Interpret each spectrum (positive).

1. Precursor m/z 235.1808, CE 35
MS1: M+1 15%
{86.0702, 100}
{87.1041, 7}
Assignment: Tentative composition C14H23N2O+. Much of the strong signal is not assigned to this ion. Elutes at 3393 s.

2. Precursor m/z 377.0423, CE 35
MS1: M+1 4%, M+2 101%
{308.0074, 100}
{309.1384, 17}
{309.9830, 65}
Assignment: Likely inorganic or metal-containing ion. This scan alone may not settle the call. Confidence 0.78. Elutes at 3394 s.

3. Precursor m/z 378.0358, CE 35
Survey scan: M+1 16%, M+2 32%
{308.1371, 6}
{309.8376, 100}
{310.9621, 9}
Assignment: Likely inorganic or metal-containing ion. This scan alone may not settle the call. Confidence 0.78. Elutes at 3395 s.

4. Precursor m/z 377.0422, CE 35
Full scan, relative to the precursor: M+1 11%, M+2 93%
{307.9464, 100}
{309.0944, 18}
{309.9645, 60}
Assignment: Likely inorganic or metal-containing ion. This scan alone may not settle the call. Confidence 0.78. Elutes at 3396 s.

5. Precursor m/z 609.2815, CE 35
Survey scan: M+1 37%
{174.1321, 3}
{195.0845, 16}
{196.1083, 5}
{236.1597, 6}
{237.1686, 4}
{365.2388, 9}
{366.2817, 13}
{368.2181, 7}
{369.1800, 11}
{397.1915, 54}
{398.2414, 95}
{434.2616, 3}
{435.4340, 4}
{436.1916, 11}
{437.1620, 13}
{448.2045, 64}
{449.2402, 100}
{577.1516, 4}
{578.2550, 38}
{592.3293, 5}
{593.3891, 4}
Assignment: Tentatively Reserpine, COC(=O)C1C2CC3c4[nH]c5cc(OC)ccc5c4CCN3CC2CC(OC(=O)c2cc(OC)c(OC)c(OC)c2)C1OC (C33H40N2O9, [M+H]+). This scan alone may not settle the call. Confidence 0.52. Elutes at 3396 s.
Possible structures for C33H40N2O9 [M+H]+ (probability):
  0.52 Reserpine, COC(=O)C1C2CC3c4[nH]c5cc(OC)ccc5c4CCN3CC2CC(OC(=O)c2cc(OC)c(OC)c(OC)c2)C1OC
  0.11 Methoserpidine, COC(=O)C1C2CC3c4[nH]c5ccc(OC)cc5c4CCN3CC2CC(OC(=O)c2cc(OC)c(OC)c(OC)c2)C1OC
  0.37 something else

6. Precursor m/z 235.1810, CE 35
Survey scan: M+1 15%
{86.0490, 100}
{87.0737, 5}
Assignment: Tentative composition C14H23N2O+. Confidence 0.66. Elutes at 3397 s.

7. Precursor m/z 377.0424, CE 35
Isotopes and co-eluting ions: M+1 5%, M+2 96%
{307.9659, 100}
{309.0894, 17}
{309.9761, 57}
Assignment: Likely inorganic or metal-containing ion. This scan alone may not settle the call. Confidence 0.78. Elutes at 3397 s.

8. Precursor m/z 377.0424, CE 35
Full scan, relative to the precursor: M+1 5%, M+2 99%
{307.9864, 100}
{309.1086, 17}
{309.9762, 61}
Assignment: Likely inorganic or metal-containing ion. This scan alone may not settle the call. Confidence 0.78. Elutes at 3399 s.

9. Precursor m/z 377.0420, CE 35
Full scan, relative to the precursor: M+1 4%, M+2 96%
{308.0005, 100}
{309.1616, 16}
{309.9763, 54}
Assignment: Likely inorganic or metal-containing ion. This scan alone may not settle the call. Confidence 0.78. Elutes at 3401 s.

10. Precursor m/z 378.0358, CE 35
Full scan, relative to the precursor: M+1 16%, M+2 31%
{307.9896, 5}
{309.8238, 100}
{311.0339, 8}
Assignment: Likely inorganic or metal-containing ion. This scan alone may not settle the call. Confidence 0.78. Elutes at 3402 s.

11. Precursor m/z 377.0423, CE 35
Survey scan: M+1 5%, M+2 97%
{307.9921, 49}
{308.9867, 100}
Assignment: Likely inorganic or metal-containing ion. This scan alone may not settle the call. Confidence 0.78. Elutes at 3403 s.

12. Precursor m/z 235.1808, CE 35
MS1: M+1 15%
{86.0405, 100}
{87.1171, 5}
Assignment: Tentative composition C14H23N2O+. Much of the strong signal is not assigned to this ion. Elutes at 3404 s.

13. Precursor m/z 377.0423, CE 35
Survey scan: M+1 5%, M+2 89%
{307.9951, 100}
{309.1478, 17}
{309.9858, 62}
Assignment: Likely inorganic or metal-containing ion. This scan alone may not settle the call. Confidence 0.78. Elutes at 3405 s.

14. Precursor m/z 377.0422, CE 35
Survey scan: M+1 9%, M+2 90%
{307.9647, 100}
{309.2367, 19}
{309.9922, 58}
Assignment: Likely inorganic or metal-containing ion. This scan alone may not settle the call. Confidence 0.78. Elutes at 3406 s.

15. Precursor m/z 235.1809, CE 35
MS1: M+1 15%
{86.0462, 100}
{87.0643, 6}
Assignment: Tentative composition C14H23N2O+. Confidence 0.66. Elutes at 3408 s.

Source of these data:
Listed for the study as a whole: Jatropha curcas, blank sample
Mass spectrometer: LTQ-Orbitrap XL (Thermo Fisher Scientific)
Sample: dev stage: stage 4; isolate: KDRI2022_SE15_JC0004; tissue: fruit; organism: Jatropha curcas
Title: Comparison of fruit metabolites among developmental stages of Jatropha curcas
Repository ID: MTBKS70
